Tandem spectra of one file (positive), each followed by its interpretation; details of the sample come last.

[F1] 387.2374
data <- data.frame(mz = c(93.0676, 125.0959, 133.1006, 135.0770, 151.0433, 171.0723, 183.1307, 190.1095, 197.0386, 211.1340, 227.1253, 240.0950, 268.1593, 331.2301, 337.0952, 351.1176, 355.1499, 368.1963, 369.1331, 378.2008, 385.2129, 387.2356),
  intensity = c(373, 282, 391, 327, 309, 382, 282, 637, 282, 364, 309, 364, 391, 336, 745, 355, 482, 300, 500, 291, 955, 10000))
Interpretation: Low-mass fragments fit 133.1006 C10H13+, 125.0959 C8H13O+. RT = 214 s

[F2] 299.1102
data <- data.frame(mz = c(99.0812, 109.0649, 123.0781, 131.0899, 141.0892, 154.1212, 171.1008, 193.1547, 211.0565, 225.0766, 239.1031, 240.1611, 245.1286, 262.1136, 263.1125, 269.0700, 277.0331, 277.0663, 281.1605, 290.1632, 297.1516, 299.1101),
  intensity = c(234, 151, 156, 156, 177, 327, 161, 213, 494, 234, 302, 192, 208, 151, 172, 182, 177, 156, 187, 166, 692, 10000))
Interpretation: Ion formula probably C12H20NaO7+. This scan alone may not settle the call. RT = 216 s

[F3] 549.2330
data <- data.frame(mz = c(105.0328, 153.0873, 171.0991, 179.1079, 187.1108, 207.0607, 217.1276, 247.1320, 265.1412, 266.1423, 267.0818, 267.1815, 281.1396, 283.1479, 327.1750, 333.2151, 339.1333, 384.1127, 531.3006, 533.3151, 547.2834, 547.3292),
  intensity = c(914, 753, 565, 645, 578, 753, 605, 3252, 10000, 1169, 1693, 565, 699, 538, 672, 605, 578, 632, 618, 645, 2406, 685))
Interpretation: Ion formula probably C28H37O11+. This scan alone may not settle the call. Estimated probability 0.81. RT = 217 s.
Assigned peaks: 105.0328 = C7H5O+ | 187.1108 = C13H15O+ | 247.1320 = C15H19O3+ | 265.1412 = C15H21O4+ | 283.1479 = C22H19+

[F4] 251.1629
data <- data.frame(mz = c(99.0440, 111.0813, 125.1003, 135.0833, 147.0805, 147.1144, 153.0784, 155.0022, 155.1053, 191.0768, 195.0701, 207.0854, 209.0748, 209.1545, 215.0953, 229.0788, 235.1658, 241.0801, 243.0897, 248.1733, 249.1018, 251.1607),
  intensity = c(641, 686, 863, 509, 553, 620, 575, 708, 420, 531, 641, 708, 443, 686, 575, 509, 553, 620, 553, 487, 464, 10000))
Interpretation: Ion formula probably C13H24NaO3+. This scan alone may not settle the call. RT = 220 s

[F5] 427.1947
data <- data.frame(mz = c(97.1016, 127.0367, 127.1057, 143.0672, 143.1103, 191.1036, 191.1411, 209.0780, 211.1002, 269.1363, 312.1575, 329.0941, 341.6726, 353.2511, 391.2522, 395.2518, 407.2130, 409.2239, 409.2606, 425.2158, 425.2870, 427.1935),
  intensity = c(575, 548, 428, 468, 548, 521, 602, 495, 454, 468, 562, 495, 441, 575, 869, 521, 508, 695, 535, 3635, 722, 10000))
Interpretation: Ion formula probably C19H32NaO9+. This ion alone may not settle the call. RT = 223 s

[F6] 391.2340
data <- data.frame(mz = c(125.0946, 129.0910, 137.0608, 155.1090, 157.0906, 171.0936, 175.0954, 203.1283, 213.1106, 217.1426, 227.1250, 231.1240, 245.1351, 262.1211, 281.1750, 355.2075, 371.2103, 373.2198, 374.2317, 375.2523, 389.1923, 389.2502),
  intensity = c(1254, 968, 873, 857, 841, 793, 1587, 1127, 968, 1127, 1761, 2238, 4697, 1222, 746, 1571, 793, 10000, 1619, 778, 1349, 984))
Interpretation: Ion formula probably C19H35O8+. This scan alone may not settle the call. RT = 226 s

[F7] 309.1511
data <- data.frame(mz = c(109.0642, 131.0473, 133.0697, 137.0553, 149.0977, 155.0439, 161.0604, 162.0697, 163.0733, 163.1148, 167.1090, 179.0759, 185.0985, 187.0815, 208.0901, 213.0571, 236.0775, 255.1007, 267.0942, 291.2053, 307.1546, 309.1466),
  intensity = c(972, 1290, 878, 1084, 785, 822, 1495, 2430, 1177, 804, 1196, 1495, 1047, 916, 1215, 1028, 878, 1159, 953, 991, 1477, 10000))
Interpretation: Low-mass fragments fit 155.0439 C6H7N2O3+, 109.0642 C7H9O+. RT = 226 s

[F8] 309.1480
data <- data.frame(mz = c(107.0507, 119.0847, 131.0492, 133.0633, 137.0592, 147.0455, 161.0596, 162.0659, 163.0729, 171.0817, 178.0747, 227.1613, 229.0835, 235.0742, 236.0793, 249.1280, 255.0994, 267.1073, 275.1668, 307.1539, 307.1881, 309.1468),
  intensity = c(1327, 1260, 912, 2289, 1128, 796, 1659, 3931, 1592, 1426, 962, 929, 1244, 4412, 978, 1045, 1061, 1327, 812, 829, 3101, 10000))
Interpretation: Ion formula probably C20H21O3+. RT = 226 s
